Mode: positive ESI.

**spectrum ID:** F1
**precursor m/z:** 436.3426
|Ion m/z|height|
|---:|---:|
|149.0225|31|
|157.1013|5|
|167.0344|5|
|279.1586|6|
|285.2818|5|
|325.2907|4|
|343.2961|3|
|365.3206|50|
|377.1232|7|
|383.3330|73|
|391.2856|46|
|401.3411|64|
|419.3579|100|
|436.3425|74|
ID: The ion is C26H46NO4+. A better scan would help confirm this. Some main peaks are unassigned, so the spectrum may be mixed. Retention time: 3.6 min.

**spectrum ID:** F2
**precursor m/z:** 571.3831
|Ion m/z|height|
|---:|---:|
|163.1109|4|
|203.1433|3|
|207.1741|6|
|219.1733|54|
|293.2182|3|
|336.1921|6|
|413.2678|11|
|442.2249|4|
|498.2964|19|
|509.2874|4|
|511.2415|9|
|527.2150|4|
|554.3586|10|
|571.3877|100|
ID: Formula candidates: C32H51N4O5+ 0.11. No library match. Retention time: 3.3 min.

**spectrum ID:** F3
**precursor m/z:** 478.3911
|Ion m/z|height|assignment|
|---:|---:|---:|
|88.1121|82|C5H14N+|
|167.9948|4||
|437.1787|3||
|443.3434|4||
|460.2229|3||
|461.2959|3||
|461.3353|5||
|478.3897|100|C29H52NO4+ (precursor)|
ID: Tentative composition C29H52NO4+. Likely class: Steroids and steroid derivatives. A better scan would help confirm this. (p = 0.78). Retention time: 3.1 min.

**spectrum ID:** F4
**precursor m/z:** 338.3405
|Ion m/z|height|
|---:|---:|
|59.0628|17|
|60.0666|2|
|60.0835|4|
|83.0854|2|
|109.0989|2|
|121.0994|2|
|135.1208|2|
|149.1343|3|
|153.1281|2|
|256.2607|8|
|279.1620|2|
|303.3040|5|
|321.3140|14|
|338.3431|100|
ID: The ion is C22H44NO+. Retention time: 4.0 min.

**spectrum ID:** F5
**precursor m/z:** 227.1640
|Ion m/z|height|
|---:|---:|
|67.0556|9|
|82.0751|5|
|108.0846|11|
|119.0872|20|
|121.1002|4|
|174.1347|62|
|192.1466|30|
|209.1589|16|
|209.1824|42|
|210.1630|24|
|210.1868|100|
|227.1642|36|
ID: Tentative composition C13H23O3+. Another ion of the same compound would help confirm this. Retention time: 3.3 min.

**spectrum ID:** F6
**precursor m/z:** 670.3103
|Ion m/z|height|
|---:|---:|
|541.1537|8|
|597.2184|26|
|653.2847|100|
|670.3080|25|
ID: Neutral losses: NH3 to 653.2847. Formula: undetermined. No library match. Retention time: 3.7 min.

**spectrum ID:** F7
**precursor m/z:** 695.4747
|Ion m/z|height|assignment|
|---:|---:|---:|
|219.1742|94|C15H23O+|
|242.1138|6|C10H16N3O4+|
|460.2787|6|C25H38N3O5+|
|580.5378|46||
|622.3767|3||
|678.4470|45|C40H60N3O6+ (NH3 lost)|
|695.4757|100|C40H63N4O6+ (precursor)|
ID: Tentative composition C40H63N4O6+. (p = 0.67). Retention time: 4.1 min.

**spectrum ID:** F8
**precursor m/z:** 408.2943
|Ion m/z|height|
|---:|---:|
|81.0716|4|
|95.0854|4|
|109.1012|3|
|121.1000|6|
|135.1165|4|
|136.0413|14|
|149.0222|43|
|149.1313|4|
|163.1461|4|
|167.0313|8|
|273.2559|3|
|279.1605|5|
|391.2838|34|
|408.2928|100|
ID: Tentative composition C24H42NO2S+. A better scan would help confirm this. Retention time: 3.4 min.

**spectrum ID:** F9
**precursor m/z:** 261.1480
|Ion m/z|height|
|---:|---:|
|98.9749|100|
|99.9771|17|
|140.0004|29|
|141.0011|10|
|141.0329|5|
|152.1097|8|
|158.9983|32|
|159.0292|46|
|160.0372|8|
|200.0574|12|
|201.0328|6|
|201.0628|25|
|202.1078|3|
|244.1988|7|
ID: Tentative composition C16H21O3+. A better scan would help confirm this. Retention time: 3.9 min.

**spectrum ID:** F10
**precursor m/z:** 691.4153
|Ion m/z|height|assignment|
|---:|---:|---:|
|184.0731|3||
|301.1413|24|C16H22NaO4+|
|346.2061|3||
|347.2248|6||
|413.2672|81||
|629.4793|3||
|630.4919|6||
|631.3677|3||
|631.4860|55||
|691.4173|100|C40H60NaO8+ (precursor)|
ID: Tentative composition C40H60NaO8+. A better scan would help confirm this. (p = 0.86). Retention time: 3.2 min.

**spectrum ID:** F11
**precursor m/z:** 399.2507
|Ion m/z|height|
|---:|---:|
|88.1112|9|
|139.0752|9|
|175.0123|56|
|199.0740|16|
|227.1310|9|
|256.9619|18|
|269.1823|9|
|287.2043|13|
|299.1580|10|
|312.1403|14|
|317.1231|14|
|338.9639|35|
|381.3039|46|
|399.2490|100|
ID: Tentative composition C18H40O7P+. Retention time: 3.7 min.

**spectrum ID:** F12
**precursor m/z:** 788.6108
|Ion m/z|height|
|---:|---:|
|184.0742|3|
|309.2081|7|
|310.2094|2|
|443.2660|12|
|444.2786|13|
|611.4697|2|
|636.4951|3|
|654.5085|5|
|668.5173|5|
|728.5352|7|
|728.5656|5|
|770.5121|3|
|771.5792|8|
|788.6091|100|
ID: Tentative composition C40H86NO13+. This spectrum alone may not be enough to confirm it. Retention time: 3.2 min.

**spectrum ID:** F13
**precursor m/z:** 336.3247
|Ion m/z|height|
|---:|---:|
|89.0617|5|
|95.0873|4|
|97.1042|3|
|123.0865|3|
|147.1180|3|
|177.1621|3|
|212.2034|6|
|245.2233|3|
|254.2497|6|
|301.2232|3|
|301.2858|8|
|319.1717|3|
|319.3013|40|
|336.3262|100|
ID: Tentative composition C22H42NO+. A better scan would help confirm this. Retention time: 3.9 min.

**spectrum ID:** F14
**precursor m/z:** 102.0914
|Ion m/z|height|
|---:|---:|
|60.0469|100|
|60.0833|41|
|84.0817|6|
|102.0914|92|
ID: Tentative composition C5H12NO+. Retention time: 4.3 min.

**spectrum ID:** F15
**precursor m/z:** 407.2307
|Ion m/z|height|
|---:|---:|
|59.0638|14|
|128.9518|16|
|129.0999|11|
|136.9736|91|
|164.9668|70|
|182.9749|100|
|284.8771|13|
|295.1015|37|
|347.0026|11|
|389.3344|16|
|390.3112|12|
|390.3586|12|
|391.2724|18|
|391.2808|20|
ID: Tentative composition C20H39O4S2+. A better scan would help confirm this. Retention time: 4.0 min.

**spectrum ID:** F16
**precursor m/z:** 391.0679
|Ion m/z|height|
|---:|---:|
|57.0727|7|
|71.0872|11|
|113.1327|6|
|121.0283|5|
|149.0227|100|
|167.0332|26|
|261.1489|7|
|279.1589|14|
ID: Fragments with one fitting formula: 113.1327 C8H17+. Formula candidates: C18H15O10+ 0.18. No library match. Retention time: 4.1 min.

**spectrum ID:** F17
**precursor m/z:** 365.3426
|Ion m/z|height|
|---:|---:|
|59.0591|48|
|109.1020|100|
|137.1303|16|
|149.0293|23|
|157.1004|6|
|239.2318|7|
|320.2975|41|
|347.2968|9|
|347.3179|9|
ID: Tentative composition C24H45O2+. Retention time: 3.7 min.

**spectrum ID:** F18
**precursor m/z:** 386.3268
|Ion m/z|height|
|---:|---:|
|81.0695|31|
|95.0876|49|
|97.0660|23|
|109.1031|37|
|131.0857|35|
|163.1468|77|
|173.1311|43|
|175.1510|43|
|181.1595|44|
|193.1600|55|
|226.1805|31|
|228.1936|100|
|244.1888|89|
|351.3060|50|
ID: Tentative composition C22H44NO4+. A better scan would help confirm this. Retention time: 3.3 min.

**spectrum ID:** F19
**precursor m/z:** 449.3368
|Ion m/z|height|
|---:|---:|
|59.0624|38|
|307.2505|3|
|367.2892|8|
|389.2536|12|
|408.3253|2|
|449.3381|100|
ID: Tentative composition C29H46NaO2+. Another ion of the same compound would help confirm this. Retention time: 3.3 min.

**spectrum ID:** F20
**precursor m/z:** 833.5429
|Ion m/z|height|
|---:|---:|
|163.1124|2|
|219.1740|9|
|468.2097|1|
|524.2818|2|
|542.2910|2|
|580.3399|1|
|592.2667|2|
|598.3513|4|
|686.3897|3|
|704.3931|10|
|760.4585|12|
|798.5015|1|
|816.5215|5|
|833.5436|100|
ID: Neutral losses: H2O + NH3 to 798.5015. Fragments with one fitting formula: 163.1124 C11H15O+. Formula: undetermined. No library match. Retention time: 4.4 min.

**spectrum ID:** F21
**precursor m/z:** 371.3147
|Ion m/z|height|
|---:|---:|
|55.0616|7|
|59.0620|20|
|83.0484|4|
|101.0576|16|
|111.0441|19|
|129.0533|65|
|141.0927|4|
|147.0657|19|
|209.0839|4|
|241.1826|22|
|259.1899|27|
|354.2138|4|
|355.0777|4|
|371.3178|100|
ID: The ion is C22H43O4+. A better scan would help confirm this. Retention time: 3.7 min.

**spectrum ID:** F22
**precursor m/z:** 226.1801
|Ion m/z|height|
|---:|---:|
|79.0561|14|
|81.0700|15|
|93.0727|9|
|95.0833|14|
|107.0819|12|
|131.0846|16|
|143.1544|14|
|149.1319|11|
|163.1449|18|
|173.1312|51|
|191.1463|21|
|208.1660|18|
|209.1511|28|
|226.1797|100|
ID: The ion is C13H24NO2+. A better scan would help confirm this. Retention time: 3.3 min.

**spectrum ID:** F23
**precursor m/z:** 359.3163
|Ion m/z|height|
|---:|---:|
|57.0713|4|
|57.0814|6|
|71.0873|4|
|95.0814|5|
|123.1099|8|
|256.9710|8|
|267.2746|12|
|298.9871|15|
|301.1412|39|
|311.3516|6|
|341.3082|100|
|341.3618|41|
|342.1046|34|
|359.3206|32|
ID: The ion is C21H43O4+. A better scan would help confirm this. Retention time: 3.7 min.

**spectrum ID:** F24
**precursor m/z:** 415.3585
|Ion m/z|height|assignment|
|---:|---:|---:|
|119.0844|17||
|149.1346|4||
|163.1126|10|C11H15O+|
|247.2439|3||
|271.2391|3||
|273.2561|6|C20H33+|
|289.2417|6||
|303.1414|5||
|379.3304|9||
|379.3458|14||
|397.2802|6||
|397.3468|80|C28H45O+ (H2O lost)|
|398.3098|3||
|415.3578|100|C28H47O2+ (precursor)|
ID: Tentative composition C28H47O2+. (p = 0.88). Retention time: 3.7 min.
Candidates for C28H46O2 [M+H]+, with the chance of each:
- zymosterol intermediate 1a, CC(C)=CCCC(C)C1CCC2C3=C(CCC21C)C1(C)CCC(O)C(CO)C1CC3: 16%
- 24-methylenecholest-4-ene-3beta,6beta-diol, C=C(CCC(C)C1CCC2C3CC(O)C4=CC(O)CCC4(C)C3CCC12C)C(C)C: 8%
- C=C(CCC(C)C1CCC2C3=C(CCC21C)C1(C)CCC(O)CC1C(O)C3)C(C)C: 8%
- 4alpha-formyl-5alpha-cholest-7-en-3beta-ol, CC(C)CCCC(C)C1CCC2C3=CCC4C(C=O)C(O)CCC4(C)C3CCC21C: 6%
- none of these: 62%

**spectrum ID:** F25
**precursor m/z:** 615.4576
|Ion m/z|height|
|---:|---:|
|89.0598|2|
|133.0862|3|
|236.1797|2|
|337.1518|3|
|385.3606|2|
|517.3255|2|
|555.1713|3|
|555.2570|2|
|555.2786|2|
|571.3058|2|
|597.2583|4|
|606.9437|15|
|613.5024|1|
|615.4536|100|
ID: Fragments with one fitting formula: 133.0862 C6H13O3+, 89.0598 C4H9O2+. Commonly read as 133.0862 (polyethylene glycol unit), though other structures fit. Formula: undetermined. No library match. Retention time: 3.6 min.

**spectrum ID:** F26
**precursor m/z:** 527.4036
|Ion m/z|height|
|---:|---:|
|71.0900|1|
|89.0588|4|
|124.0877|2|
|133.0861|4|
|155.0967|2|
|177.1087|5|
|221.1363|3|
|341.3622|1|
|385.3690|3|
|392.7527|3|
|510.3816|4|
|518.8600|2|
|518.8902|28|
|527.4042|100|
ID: Fragments with one fitting formula: 133.0861 C6H13O3+, 89.0588 C4H9O2+. Commonly read as 133.0861 (polyethylene glycol unit), 89.0588 (polyethylene glycol unit), though other structures fit. Formula: undetermined. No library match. Retention time: 3.7 min.

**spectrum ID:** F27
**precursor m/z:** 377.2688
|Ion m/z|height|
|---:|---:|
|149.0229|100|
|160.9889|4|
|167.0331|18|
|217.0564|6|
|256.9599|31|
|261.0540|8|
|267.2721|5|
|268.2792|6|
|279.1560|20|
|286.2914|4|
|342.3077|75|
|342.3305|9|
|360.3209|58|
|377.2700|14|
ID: The ion is C23H37O4+. A better scan would help confirm this. Retention time: 3.7 min.

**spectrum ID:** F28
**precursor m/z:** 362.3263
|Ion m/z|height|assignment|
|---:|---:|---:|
|95.0861|3||
|253.2522|25|C17H33O+|
|271.2633|6|C17H35O2+ (C3H9NO2 lost)|
|327.2899|100|C20H39O3+ (H2O + NH3 lost)|
|345.3005|62|C20H41O4+ (NH3 lost)|
|362.3269|16|C20H44NO4+ (precursor)|
ID: Probably MG 17:0, C20H40O4, as [M+NH4]+. (p = 0.83). Retention time: 3.2 min.

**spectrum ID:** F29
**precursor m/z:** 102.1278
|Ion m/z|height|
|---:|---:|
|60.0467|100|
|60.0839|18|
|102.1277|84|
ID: Tentative composition C6H16N+. Retention time: 3.4 min.

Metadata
Method: positive mode QTOF
Run type: pooled QC
Study: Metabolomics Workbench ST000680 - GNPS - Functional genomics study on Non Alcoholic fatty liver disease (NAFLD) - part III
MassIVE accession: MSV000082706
